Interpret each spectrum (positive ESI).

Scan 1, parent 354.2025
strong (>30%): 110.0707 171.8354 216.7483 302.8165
Ion formula probably C17H28N3O5+. May be an in-source fragment. Some main peaks are unassigned, so the spectrum may be mixed. The spectrum may be mixed. Retention 6.8 min. Collision energy 32.

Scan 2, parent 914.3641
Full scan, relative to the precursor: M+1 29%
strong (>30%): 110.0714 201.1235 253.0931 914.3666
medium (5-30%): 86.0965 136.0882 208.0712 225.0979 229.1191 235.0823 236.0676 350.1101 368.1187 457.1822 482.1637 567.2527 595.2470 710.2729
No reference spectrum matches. Formula: undetermined. Fragments with one fitting formula: 110.0714 C5H8N3+, 86.0965 C5H12N+. Possible markers: 110.0714 (histidine immonium). Retention 6.8 min. Collision energy 32.

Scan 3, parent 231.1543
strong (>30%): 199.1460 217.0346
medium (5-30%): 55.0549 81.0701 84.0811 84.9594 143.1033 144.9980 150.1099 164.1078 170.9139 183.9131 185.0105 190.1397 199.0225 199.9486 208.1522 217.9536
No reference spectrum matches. Formula: undetermined. Fragments with one fitting formula: 84.0811 C5H10N+, 81.0701 C6H9+. Possible markers: 84.0811 (lysine or pipecolate immonium). Retention 6.8 min. Collision energy 32.

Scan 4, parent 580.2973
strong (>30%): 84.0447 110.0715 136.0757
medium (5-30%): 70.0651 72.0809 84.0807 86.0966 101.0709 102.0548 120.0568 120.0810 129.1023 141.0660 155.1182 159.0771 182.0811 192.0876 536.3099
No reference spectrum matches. Formula: undetermined. Fragments with one fitting formula: 159.0771 C6H11N2O3+, 155.1182 C8H15N2O+, 141.0660 C6H9N2O2+, 136.0757 C8H10NO+, 129.1023 C6H13N2O+, 120.0810 C8H10N+, 110.0715 C5H8N3+, 102.0548 C4H8NO2+, 101.0709 C4H9N2O+, 86.0966 C5H12N+, 84.0807 C5H10N+, 84.0447 C4H6NO+, 72.0809 C4H10N+, 70.0651 C4H8N+. Possible markers: 136.0757 (tyrosine immonium), 120.0810 (phenylalanine immonium), 110.0715 (histidine immonium). The spectrum may be mixed. Retention 6.9 min. Collision energy 32.

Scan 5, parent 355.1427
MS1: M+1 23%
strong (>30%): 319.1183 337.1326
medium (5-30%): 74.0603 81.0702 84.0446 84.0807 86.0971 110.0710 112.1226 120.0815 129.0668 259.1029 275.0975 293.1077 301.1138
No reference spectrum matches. Formula: undetermined. Losses from the precursor: H2O to 337.1326. Fragments with one fitting formula: 120.0815 C8H10N+, 110.0710 C5H8N3+, 86.0971 C5H12N+, 84.0807 C5H10N+, 84.0446 C4H6NO+, 81.0702 C6H9+, 74.0603 C3H8NO+. Possible markers: 120.0815 (phenylalanine immonium), 84.0446 (glutamate or glutamine fragment). Retention 6.9 min. Collision energy 32.

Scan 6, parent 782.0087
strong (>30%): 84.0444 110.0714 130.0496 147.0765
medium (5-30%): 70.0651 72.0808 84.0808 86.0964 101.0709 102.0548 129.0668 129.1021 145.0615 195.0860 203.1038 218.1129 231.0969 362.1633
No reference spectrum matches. Formula: undetermined. Fragments with one fitting formula: 147.0765 C5H11N2O3+, 145.0615 C5H9N2O3+, 130.0496 C5H8NO3+, 129.1021 C6H13N2O+, 110.0714 C5H8N3+, 102.0548 C4H8NO2+, 101.0709 C4H9N2O+, 86.0964 C5H12N+, 84.0808 C5H10N+, 84.0444 C4H6NO+, 72.0808 C4H10N+, 70.0651 C4H8N+. Possible markers: 110.0714 (histidine immonium), 84.0808 (lysine or pipecolate immonium), 84.0444 (glutamate or glutamine fragment). The spectrum may be mixed. Retention 6.9 min. Collision energy 32.

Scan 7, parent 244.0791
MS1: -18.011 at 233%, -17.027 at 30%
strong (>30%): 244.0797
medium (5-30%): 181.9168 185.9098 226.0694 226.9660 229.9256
Composition C8H15NNaO6+; not identified further. This scan alone may not settle the call. Retention 6.9 min. Collision energy 32.

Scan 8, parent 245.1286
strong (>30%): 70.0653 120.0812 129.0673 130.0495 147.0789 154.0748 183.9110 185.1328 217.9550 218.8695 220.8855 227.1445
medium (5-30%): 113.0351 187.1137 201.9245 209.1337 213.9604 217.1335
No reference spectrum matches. Formula: undetermined. Fragments with one fitting formula: 120.0812 C8H10N+, 113.0351 C4H5N2O2+, 70.0653 C4H8N+. Possible markers: 120.0812 (phenylalanine immonium), 70.0653 (proline immonium). The spectrum may be mixed. Retention 6.9 min. Collision energy 32.

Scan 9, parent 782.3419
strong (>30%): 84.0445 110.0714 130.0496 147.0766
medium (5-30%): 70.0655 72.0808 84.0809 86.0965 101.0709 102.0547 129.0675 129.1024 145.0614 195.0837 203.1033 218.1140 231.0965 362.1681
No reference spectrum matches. Formula: undetermined. Fragments with one fitting formula: 147.0766 C5H11N2O3+, 145.0614 C5H9N2O3+, 130.0496 C5H8NO3+, 129.1024 C6H13N2O+, 110.0714 C5H8N3+, 102.0547 C4H8NO2+, 101.0709 C4H9N2O+, 86.0965 C5H12N+, 84.0809 C5H10N+, 84.0445 C4H6NO+, 72.0808 C4H10N+, 70.0655 C4H8N+. Possible markers: 110.0714 (histidine immonium), 84.0809 (lysine or pipecolate immonium), 84.0445 (glutamate or glutamine fragment). The spectrum may be mixed. Retention 6.9 min. Collision energy 32.

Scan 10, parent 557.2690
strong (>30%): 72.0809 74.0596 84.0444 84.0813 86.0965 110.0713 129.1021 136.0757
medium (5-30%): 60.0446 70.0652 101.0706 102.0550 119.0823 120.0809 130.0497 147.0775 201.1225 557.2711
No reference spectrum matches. Formula: undetermined. Fragments with one fitting formula: 136.0757 C8H10NO+, 130.0497 C5H8NO3+, 129.1021 C6H13N2O+, 120.0809 C8H10N+, 110.0713 C5H8N3+, 102.0550 C4H8NO2+, 101.0706 C4H9N2O+, 86.0965 C5H12N+, 84.0813 C5H10N+, 84.0444 C4H6NO+, 74.0596 C3H8NO+, 72.0809 C4H10N+, 70.0652 C4H8N+, 60.0446 C2H6NO+. Possible markers: 136.0757 (tyrosine immonium), 120.0809 (phenylalanine immonium), 110.0713 (histidine immonium). The spectrum may be mixed. Retention 6.9 min. Collision energy 32.

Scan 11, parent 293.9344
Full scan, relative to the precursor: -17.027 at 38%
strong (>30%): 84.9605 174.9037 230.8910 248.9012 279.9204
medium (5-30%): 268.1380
Reads as inorganic or metal-containing ion. Retention 6.9 min. Collision energy 32.

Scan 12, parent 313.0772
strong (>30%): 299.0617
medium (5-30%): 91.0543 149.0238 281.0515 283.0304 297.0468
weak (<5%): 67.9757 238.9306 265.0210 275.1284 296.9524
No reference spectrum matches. Formula: undetermined. Losses from the precursor: CH4O to 281.0515. Fragments with one fitting formula: 91.0543 C7H7+. Possible markers: 91.0543 (benzyl or tropylium). Retention 6.9 min. Collision energy 32.

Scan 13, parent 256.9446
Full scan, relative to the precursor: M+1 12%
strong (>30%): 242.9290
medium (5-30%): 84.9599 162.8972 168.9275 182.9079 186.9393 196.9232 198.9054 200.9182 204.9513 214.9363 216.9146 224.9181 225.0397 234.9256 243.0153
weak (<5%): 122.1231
Reads as inorganic or metal-containing ion. Retention 6.9 min. Collision energy 32.

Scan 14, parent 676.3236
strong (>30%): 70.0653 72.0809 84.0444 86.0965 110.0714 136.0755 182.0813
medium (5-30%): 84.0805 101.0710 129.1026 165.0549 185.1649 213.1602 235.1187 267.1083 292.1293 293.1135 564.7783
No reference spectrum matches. Formula candidates: C37H46N3O9+ (92% of fragment height). Fragments with one fitting formula: 136.0755 C8H10NO+, 129.1026 C6H13N2O+, 110.0714 C5H8N3+, 101.0710 C4H9N2O+, 86.0965 C5H12N+, 84.0805 C5H10N+, 84.0444 C4H6NO+, 72.0809 C4H10N+, 70.0653 C4H8N+. Possible markers: 136.0755 (tyrosine immonium), 110.0714 (histidine immonium), 86.0965 (leucine or isoleucine immonium). The spectrum may be mixed. Retention 6.9 min. Collision energy 32.

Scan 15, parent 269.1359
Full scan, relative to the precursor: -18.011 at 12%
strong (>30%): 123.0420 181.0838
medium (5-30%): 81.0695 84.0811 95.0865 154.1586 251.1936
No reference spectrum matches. Formula: undetermined. Fragments with one fitting formula: 84.0811 C5H10N+, 81.0695 C6H9+. Possible markers: 84.0811 (lysine or pipecolate immonium). Retention 6.9 min. Collision energy 32.

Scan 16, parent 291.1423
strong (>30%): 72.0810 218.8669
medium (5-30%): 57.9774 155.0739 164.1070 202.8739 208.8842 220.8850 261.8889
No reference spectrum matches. Formula: undetermined. Fragments with one fitting formula: 164.1070 C10H14NO+, 72.0810 C4H10N+. Retention 7.0 min. Collision energy 32.

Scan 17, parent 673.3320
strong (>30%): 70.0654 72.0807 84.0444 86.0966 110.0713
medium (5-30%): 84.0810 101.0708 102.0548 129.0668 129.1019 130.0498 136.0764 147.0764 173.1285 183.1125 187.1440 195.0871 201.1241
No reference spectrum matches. Formula: undetermined. Fragments with one fitting formula: 173.1285 C8H17N2O2+, 147.0764 C5H11N2O3+, 136.0764 C8H10NO+, 130.0498 C5H8NO3+, 129.1019 C6H13N2O+, 110.0713 C5H8N3+, 102.0548 C4H8NO2+, 101.0708 C4H9N2O+, 86.0966 C5H12N+, 84.0810 C5H10N+, 84.0444 C4H6NO+, 72.0807 C4H10N+, 70.0654 C4H8N+. Possible markers: 136.0764 (tyrosine immonium), 110.0713 (histidine immonium), 86.0966 (leucine or isoleucine immonium). The spectrum may be mixed. Retention 7.0 min. Collision energy 32.

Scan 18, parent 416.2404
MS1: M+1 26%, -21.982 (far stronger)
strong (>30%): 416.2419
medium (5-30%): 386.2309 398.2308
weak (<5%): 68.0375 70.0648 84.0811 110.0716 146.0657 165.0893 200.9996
Ion formula probably C22H35NNaO5+. Another ion of the same compound would help confirm this. Retention 7.0 min. Collision energy 32.
Annotated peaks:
  70.0648 = C4H8N+
  84.0811 = C5H10N+
  165.0893 = C8H14NaO2+
  386.2309 = C21H33NNaO4+ (loss of CH2O)
  398.2308 = C22H33NNaO4+ (loss of H2O)
  416.2419 = C22H35NNaO5+ (precursor)

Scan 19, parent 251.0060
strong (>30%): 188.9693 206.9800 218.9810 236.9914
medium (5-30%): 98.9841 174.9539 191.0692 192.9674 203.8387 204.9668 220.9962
Reads as inorganic or metal-containing ion. Retention 7.0 min. Collision energy 32.

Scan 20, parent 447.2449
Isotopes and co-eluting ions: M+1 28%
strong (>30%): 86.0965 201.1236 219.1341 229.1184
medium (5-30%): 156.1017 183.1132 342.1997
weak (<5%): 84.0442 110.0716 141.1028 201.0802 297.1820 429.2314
[M+H]+ of C19H34N4O8; a weak lead is Asp-Leu-Leu-Ser, CC(C)CC(NC(=O)C(N)CC(=O)O)C(=O)NC(CC(C)C)C(=O)NC(CO)C(=O)O or something close to it. Class: Polypeptides. Retention 7.0 min. Collision energy 32.
Annotated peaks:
  86.0965 = C5H12N+
  141.1028 = C7H13N2O+
  156.1017 = C8H14NO2+
  183.1132 = C9H15N2O2+
  201.1236 = C9H17N2O3+
  219.1341 = C9H19N2O4+
  229.1184 = C10H17N2O4+

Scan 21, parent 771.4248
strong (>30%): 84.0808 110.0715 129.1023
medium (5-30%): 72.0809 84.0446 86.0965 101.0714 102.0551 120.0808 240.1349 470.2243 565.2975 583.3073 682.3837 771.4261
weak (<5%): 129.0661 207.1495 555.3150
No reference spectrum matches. Formula: undetermined. Fragments with one fitting formula: 129.1023 C6H13N2O+, 120.0808 C8H10N+, 110.0715 C5H8N3+, 102.0551 C4H8NO2+, 101.0714 C4H9N2O+, 86.0965 C5H12N+, 84.0808 C5H10N+, 84.0446 C4H6NO+, 72.0809 C4H10N+. Possible markers: 110.0715 (histidine immonium), 84.0808 (lysine or pipecolate immonium), 84.0446 (glutamate or glutamine fragment). The spectrum may be mixed. Retention 7.0 min. Collision energy 32.

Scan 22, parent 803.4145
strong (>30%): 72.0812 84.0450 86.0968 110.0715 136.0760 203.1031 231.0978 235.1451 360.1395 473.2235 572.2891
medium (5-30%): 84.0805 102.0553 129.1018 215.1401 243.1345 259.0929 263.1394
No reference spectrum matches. Formula: undetermined. Fragments with one fitting formula: 136.0760 C8H10NO+, 110.0715 C5H8N3+, 102.0553 C4H8NO2+, 86.0968 C5H12N+, 84.0805 C5H10N+, 84.0450 C4H6NO+, 72.0812 C4H10N+. Possible markers: 136.0760 (tyrosine immonium), 110.0715 (histidine immonium), 86.0968 (leucine or isoleucine immonium). The spectrum may be mixed. Retention 7.0 min. Collision energy 32.

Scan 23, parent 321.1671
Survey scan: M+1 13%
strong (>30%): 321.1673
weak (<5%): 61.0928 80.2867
Ion formula probably C16H26NaO5+. Another ion of the same compound would help confirm this. Retention 7.0 min. Collision energy 32.

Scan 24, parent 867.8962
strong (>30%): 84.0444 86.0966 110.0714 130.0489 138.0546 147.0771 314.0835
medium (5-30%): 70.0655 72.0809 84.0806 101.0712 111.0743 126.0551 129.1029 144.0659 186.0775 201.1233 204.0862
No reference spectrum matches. Formula: undetermined. Fragments with one fitting formula: 147.0771 C5H11N2O3+, 144.0659 C6H10NO3+, 129.1029 C6H13N2O+, 126.0551 C6H8NO2+, 110.0714 C5H8N3+, 101.0712 C4H9N2O+, 86.0966 C5H12N+, 84.0806 C5H10N+, 84.0444 C4H6NO+, 72.0809 C4H10N+, 70.0655 C4H8N+. Possible markers: 110.0714 (histidine immonium), 86.0966 (leucine or isoleucine immonium), 84.0806 (lysine or pipecolate immonium). The spectrum may be mixed. Retention 7.0 min. Collision energy 32.

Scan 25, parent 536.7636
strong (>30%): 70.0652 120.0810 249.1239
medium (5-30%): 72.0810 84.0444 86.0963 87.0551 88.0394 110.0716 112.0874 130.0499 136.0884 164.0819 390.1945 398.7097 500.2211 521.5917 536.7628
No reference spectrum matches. Formula: undetermined. Fragments with one fitting formula: 130.0499 C5H8NO3+, 120.0810 C8H10N+, 112.0874 C5H10N3+, 110.0716 C5H8N3+, 88.0394 C3H6NO2+, 87.0551 C3H7N2O+, 86.0963 C5H12N+, 84.0444 C4H6NO+, 72.0810 C4H10N+, 70.0652 C4H8N+. Possible markers: 120.0810 (phenylalanine immonium), 110.0716 (histidine immonium), 70.0652 (proline immonium). The spectrum may be mixed. Retention 7.0 min. Collision energy 32.

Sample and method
Mass spectrometer: Thermo Q Exactive HF-X Orbitrap
Run type: pooled QC
Sample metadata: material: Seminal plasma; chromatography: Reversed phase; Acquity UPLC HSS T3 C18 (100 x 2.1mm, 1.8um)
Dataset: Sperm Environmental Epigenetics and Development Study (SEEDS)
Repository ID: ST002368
